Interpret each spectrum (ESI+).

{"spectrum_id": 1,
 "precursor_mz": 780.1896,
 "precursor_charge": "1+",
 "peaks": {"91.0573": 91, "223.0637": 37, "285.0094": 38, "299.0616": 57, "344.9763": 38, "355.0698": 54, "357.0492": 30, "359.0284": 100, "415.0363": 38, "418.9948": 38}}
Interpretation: Likely siloxane background ion. tR 677 s.

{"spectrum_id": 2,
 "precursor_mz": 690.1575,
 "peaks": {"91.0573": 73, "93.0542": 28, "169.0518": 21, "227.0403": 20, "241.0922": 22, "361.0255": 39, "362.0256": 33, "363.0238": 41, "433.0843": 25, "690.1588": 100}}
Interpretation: Small ions: 93.0542 C3H9O3+. tR 706 s.

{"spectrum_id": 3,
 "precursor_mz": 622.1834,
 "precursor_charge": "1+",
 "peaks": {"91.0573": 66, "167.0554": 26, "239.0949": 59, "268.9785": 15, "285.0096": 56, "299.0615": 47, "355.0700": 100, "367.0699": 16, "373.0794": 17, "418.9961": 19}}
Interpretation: Likely siloxane background ion. tR 730 s.

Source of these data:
Source given for the study: environmental samples
MS platform: Q Exactive
Sample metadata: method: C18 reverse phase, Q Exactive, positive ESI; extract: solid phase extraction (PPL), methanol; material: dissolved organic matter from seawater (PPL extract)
Study: Lab ETNP 2017 and 2018
Repository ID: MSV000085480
